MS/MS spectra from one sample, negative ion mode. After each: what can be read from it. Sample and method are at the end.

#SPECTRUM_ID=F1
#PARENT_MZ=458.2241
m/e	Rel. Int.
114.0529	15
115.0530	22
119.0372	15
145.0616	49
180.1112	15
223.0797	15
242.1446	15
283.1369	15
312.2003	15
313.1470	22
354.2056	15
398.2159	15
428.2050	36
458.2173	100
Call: Unknown. Elutes at 408 s.

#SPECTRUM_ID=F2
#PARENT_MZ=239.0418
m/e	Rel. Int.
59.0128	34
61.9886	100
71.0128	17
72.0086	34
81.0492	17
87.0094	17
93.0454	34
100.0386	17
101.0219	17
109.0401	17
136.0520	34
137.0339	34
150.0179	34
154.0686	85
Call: Fragments with one fitting formula: 87.0094 C3H3O3-, 72.0086 C2H2NO2-, 71.0128 C3H3O2-, 59.0128 C2H3O2-. Elutes at 410 s.

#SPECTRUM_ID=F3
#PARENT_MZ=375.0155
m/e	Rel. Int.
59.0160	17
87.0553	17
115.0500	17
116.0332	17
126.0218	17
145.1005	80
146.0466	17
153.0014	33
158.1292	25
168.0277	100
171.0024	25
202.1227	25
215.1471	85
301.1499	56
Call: Fragments with one fitting formula: 115.0500 C4H7N2O2-, 87.0553 C3H7N2O-. Elutes at 405 s.

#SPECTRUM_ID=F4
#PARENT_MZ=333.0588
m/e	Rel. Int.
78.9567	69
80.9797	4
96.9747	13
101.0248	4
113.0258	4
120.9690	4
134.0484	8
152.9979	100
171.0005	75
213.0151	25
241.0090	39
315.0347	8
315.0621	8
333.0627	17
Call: Likely formula C9H19O11P ([M-H]-, ion C9H18O11P-). Much of the strong signal is not assigned to this ion. Elutes at 409 s.

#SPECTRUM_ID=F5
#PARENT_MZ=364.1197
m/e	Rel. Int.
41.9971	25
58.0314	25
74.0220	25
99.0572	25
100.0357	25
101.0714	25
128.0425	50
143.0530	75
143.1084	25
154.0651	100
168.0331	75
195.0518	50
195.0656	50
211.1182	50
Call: Fragments with one fitting formula: 101.0714 C4H9N2O-, 99.0572 C4H7N2O-. Elutes at 407 s.

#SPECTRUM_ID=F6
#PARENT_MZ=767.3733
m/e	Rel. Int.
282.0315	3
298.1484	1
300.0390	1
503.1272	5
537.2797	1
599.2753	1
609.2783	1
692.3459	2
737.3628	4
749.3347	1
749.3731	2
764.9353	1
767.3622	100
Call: Neutral losses: CH2O to 737.3628, C2H5NO2 to 692.3459. Elutes at 405 s.

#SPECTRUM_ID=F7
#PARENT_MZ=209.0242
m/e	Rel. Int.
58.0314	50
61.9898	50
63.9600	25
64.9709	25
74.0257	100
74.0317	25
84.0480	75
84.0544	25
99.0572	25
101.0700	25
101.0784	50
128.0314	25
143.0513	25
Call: Fragments with one fitting formula: 99.0572 C4H7N2O-, 74.0257 C2H4NO2-. Elutes at 409 s.

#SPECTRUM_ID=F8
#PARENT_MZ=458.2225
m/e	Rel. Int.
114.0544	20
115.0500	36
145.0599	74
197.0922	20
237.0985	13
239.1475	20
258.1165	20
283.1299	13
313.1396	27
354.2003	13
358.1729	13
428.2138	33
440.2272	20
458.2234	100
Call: Neutral losses: CH2O to 428.2138. Fragments with one fitting formula: 115.0500 C4H7N2O2-. Elutes at 406 s.

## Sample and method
Organism or sample type: Homo sapiens
Mass spectrometer: ABI Sciex 6600 TripleTOF
Preparation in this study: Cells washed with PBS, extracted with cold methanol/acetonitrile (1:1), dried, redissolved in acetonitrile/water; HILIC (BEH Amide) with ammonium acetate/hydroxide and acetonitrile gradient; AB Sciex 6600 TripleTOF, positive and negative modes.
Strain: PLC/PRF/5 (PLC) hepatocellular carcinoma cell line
Material: Cultured cells
Genotype: wild type
This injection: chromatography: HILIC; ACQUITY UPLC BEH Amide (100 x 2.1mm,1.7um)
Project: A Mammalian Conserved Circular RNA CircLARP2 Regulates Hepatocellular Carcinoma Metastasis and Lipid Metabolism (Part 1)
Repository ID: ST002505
